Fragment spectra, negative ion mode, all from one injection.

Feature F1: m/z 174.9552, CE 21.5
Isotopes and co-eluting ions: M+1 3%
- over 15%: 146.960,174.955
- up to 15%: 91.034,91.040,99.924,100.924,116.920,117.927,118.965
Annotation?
Reads as inorganic or metal-containing ion. RT = 6.8 min

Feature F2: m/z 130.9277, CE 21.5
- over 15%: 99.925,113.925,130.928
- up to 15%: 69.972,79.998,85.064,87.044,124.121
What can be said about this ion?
Reads as inorganic or metal-containing ion. RT = 6.8 min

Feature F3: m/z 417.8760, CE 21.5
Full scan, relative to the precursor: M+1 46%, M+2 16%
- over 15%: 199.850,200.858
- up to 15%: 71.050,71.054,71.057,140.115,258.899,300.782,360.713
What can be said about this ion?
Reads as inorganic or metal-containing ion. RT = 6.8 min

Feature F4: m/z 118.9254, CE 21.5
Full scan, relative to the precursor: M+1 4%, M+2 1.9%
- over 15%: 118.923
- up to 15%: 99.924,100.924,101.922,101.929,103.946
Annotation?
Reads as inorganic or metal-containing ion. RT = 6.8 min

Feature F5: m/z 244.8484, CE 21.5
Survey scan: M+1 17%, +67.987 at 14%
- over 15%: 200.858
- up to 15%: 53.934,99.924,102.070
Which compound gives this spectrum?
Reads as inorganic or metal-containing ion. RT = 6.8 min

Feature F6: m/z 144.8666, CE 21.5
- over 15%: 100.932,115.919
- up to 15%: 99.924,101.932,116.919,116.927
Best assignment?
Reads as inorganic or metal-containing ion. The spectrum may be mixed. RT = 6.8 min

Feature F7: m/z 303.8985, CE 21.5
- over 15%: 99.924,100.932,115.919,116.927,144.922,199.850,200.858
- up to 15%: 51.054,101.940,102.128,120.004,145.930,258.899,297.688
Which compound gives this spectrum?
Reads as inorganic or metal-containing ion. RT = 6.9 min

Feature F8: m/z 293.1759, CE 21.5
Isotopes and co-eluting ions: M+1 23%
- over 15%: 71.054,71.057,200.859,221.154 [C14H21O2- (C3H4O2 lost)],236.105 [C13H16O4-•],293.177 [C17H25O4- (precursor)]
- up to 15%: 71.012,71.049
Which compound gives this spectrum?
C17H25O4-; most likely C17H26O4 as [M-H]-. No structure assigned. RT = 6.9 min

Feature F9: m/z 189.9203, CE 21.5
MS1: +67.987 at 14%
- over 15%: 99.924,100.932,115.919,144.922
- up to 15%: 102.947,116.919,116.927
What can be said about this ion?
Reads as inorganic or metal-containing ion. RT = 6.9 min

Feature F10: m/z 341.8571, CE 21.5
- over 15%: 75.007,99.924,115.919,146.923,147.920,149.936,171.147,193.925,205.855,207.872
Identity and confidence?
Reads as inorganic or metal-containing ion. RT = 6.9 min

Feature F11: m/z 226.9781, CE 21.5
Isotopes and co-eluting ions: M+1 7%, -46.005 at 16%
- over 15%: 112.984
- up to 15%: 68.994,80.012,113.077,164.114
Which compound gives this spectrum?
Reads as inorganic or metal-containing ion. This scan alone may not settle the call. RT = 6.9 min

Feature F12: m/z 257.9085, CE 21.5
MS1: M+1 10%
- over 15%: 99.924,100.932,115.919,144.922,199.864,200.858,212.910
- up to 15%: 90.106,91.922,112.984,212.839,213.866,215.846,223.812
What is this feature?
Reads as inorganic or metal-containing ion. RT = 6.9 min

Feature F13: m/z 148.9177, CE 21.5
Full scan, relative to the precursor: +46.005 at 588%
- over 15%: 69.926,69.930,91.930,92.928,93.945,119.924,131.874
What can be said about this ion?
Reads as inorganic or metal-containing ion. This scan alone may not settle the call. RT = 6.9 min

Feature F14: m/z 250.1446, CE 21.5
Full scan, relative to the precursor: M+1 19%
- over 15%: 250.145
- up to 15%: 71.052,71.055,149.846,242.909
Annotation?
Reads as inorganic or metal-containing ion. This scan alone may not settle the call. RT = 6.9 min

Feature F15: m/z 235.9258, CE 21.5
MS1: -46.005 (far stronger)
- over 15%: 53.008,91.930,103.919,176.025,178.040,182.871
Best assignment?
Reads as inorganic or metal-containing ion. This scan alone may not settle the call. RT = 6.9 min

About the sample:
Organism or sample type: Solanum lycopersicum
Mass spectrometer: Thermo Q Exactive Plus Orbitrap
Strain: Moneymaker
Material: roots
Method: C30 reversed phase, negative mode
Extract: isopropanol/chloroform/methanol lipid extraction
Treatment: control (no waterlogging)
This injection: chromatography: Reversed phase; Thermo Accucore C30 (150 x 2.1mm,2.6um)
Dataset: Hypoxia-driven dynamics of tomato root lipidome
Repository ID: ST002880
